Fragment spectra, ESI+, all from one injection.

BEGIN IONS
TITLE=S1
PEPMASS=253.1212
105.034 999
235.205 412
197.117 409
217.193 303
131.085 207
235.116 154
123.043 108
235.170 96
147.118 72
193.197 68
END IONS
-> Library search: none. Formula: undetermined. Small ions: 147.118 C11H15+. tR 20.2 min.

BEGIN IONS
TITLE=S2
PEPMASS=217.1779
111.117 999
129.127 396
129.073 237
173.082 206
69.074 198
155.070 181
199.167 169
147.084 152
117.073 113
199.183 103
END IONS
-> Best ion formula, uncertain: C12H25O3+. This ion alone may not settle the call. tR 20.6 min.
Peak formulas, by exact mass: 111.117: C8H15+; 129.127: C8H17O+ loss of C4H8O2

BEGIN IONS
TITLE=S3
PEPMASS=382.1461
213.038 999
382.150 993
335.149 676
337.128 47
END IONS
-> Best ion formula, uncertain: C16H25NNaO8+. tR 20.3 min.
Peak formulas, by exact mass: 337.128: C15H22NaO7+ loss of CH3NO; 382.150: C16H25NNaO8+ precursor

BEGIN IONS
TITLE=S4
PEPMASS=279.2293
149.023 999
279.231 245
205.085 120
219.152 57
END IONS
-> Best ion formula, uncertain: C18H31O2+. This ion alone may not settle the call. Some main peaks are unassigned, so the spectrum may be mixed. tR 20.6 min.

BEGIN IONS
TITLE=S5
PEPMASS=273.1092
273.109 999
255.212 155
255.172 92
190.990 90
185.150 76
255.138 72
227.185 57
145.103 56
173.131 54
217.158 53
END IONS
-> The ion is C14H18NaO4+. This ion alone may not settle the call. tR 20.6 min.

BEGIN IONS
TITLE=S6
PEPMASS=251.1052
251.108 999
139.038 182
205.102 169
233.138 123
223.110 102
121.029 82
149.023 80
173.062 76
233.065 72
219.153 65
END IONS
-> Best ion formula, uncertain: C17H15O2+. tR 20.3 min.

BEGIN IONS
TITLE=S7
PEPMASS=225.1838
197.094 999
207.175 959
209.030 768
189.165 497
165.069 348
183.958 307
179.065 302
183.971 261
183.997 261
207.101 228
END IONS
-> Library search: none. Formula: undetermined. Neutral losses: H2O to 207.175, 2 H2O to 189.165. tR 20.3 min.

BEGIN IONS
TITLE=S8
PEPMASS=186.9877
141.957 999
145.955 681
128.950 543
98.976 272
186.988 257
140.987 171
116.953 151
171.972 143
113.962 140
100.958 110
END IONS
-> Likely inorganic or metal-containing ion. tR 20.6 min.

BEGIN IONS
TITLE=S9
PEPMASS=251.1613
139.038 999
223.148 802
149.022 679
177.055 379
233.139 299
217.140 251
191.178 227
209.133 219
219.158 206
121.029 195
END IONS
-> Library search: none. Formula: undetermined. tR 20.5 min.

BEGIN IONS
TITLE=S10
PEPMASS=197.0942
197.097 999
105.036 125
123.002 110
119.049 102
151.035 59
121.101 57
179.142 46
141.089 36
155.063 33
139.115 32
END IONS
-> C14H13O+; most likely C14H12O as [M+H]+. No structure assigned. tR 20.5 min.

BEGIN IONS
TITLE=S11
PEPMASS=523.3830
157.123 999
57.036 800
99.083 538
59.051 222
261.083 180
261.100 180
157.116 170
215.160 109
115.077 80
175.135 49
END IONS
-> The ion is C27H55O9+. This ion alone may not settle the call. tR 20.1 min.

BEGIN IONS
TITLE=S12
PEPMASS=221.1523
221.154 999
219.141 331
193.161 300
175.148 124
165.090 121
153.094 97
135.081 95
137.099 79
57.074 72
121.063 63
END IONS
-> The ion is C14H21O2+. tR 20.5 min.

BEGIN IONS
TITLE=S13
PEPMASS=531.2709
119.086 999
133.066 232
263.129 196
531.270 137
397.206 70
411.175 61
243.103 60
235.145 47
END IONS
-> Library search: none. Formula candidates: C28H44NaO6S+, score 0.10. Small ions: 119.086 C9H11+. tR 19.9 min.

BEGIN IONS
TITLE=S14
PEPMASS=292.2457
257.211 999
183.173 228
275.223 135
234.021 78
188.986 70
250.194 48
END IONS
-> Best ion formula, uncertain: C15H34NO4+. This ion alone may not settle the call. tR 20.6 min.
Peak formulas, by exact mass: 183.173: C12H23O+; 257.211: C15H29O3+ loss of H2O + NH3; 275.223: C15H31O4+ loss of NH3

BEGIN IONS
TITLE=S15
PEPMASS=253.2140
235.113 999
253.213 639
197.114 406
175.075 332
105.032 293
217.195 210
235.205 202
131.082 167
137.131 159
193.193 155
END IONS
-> Best ion formula, uncertain: C16H29O2+. This scan alone may not settle the call. tR 20.7 min.

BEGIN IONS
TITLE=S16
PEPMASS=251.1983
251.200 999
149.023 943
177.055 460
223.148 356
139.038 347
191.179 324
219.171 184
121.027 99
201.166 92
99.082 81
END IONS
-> Best ion formula, uncertain: C16H27O2+. This scan alone may not settle the call. tR 20.6 min.

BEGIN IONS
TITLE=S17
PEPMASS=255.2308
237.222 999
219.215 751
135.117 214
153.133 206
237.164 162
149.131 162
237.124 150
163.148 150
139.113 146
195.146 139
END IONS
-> The ion is C16H31O2+. tR 20.4 min.

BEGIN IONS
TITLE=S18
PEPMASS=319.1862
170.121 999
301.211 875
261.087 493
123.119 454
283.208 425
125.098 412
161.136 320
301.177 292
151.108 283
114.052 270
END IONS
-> Best ion formula, uncertain: C14H27N2O6+. This ion alone may not settle the call. Some main peaks are unassigned, so the spectrum may be mixed. tR 20.0 min.

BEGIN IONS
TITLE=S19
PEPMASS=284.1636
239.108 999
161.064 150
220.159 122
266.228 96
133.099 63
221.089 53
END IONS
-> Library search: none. Formula candidates: C18H22NO2+, score 0.66. Top candidate: [M+H]+ of C18H21NO2. Neutral losses: C2H7N to 239.108. tR 20.0 min.

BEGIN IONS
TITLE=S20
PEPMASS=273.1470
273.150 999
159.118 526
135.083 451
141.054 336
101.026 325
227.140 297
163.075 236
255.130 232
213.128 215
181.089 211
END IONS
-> Best ion formula, uncertain: C17H21O3+. tR 20.2 min.

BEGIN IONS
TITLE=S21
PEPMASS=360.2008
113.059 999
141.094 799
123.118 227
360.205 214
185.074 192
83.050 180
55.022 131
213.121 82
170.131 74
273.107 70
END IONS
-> C17H30NO7+; most likely C17H26O7 as [M+NH4]+. No structure assigned. This scan alone may not settle the call. tR 20.3 min.
Peak formulas, by exact mass: 83.050: C5H7O+; 113.059: C6H9O2+; 123.118: C9H15+; 360.205: C17H30NO7+ precursor

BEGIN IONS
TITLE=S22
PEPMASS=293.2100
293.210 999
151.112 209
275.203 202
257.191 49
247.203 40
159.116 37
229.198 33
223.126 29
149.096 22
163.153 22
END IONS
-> C18H29O3+; most likely C18H28O3 as [M+H]+. No structure assigned. tR 20.3 min.
Peak formulas, by exact mass: 149.096: C10H13O+; 151.112: C10H15O+; 159.116: C12H15+; 229.198: C17H25+ loss of CH2O2 + H2O; 257.191: C18H25O+ loss of 2 H2O; 275.203: C18H27O2+ loss of H2O; 293.210: C18H29O3+ precursor

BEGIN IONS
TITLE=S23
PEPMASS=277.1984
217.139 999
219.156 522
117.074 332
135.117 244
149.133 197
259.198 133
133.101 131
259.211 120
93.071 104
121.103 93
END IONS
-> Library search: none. Formula: undetermined. Small ions: 121.103 C9H13+, 93.071 C7H9+. tR 20.2 min.

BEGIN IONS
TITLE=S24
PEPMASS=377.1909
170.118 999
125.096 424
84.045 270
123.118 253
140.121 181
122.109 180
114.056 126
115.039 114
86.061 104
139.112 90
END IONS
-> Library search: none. Formula candidates: C16H29N2O8+, score 0.32. Small ions: 123.118 C9H15+, 114.056 C5H8NO2+, 86.061 C4H8NO+, 84.045 C4H6NO+. Possible markers: 84.045 (glutamate or glutamine fragment). tR 20.2 min.

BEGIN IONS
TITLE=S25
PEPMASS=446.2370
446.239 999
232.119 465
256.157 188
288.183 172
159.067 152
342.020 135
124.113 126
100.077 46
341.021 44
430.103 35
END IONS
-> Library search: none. Formula candidates: C21H36NO9+, score 0.31. Small ions: 100.077 C5H10NO+. tR 20.1 min.

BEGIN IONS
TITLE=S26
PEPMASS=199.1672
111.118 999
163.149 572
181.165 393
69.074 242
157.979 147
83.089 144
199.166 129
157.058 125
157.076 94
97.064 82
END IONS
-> The ion is C12H23O2+. This scan alone may not settle the call. tR 20.6 min.
Peak formulas, by exact mass: 97.064: C6H9O+; 111.118: C8H15+ loss of C4H8O2; 163.149: C12H19+ loss of 2 H2O

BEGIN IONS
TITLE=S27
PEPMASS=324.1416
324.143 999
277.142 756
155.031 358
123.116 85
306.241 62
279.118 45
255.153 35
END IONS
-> C14H23NNaO6+; most likely C14H23NO6 as [M+Na]+. No structure assigned. tR 20.0 min.

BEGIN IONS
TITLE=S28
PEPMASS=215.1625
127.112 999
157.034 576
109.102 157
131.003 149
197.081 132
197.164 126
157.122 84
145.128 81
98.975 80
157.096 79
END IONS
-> Best ion formula, uncertain: C12H23O3+. tR 20.6 min.
Possible structures for C12H22O3 [M+H]+ (probability): (3-methyloxiran-2-yl)methyl octanoate, CCCCCCCC(=O)OCC1OC1C 16%; CC(C)C(=O)OCC(C)(C)CC1(C)CO1 6%; something else 78%
Peak formulas, by exact mass: 109.102: C8H13+; 127.112: C8H15O+ loss of C4H8O2; 157.122: C9H17O2+ loss of C3H6O

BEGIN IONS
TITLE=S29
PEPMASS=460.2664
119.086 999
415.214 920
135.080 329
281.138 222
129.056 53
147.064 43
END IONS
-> Best ion formula, uncertain: C26H38NO6+. tR 19.9 min.
Peak formulas, by exact mass: 119.086: C9H11+; 129.056: C6H9O3+; 135.080: C9H11O+; 147.064: C6H11O4+; 281.138: C15H21O5+; 415.214: C24H31O6+ loss of C2H7N

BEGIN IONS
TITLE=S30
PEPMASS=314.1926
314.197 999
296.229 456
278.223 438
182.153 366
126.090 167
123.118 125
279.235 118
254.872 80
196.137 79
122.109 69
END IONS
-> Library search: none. Formula: undetermined. Neutral losses: C5H8O4 to 182.153. Small ions: 123.118 C9H15+. tR 20.7 min.

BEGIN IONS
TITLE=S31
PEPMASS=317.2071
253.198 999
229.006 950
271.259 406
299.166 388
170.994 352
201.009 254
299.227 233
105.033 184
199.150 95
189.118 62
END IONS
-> Best ion formula, uncertain: C20H29O3+. This scan alone may not settle the call. tR 20.2 min.

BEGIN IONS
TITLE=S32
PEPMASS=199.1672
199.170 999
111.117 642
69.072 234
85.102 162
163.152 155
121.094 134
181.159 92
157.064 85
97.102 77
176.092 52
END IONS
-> C12H23O2+; most likely C12H22O2 as [M+H]+. No structure assigned. tR 20.2 min.
Peak formulas, by exact mass: 69.072: C5H9+; 85.102: C6H13+; 97.102: C7H13+; 111.117: C8H15+ loss of C4H8O2; 181.159: C12H21O+ loss of H2O; 199.170: C12H23O2+ precursor

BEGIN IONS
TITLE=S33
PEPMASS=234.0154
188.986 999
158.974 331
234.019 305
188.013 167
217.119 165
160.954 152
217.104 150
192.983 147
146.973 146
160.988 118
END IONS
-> Likely inorganic or metal-containing ion. This scan alone may not settle the call. tR 20.5 min.

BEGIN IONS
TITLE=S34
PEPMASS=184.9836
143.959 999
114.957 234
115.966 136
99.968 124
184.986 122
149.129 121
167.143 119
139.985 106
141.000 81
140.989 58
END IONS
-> Likely inorganic or metal-containing ion. tR 20.5 min.

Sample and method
Mass spectrometer: TripleTOF 5600
Preparation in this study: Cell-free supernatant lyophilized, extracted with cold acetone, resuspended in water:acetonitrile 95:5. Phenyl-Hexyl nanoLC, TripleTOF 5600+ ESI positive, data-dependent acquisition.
Sample metadata: material: culture medium; run type: medium control; treatment: 1 M NaCl (optimal); method: TripleTOF 5600+ positive, Phenyl-Hexyl nanoLC
Dataset: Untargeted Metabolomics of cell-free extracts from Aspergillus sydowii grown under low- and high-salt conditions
Tags: untargeted metabolomics, exometabolome, aspergillus
Accession: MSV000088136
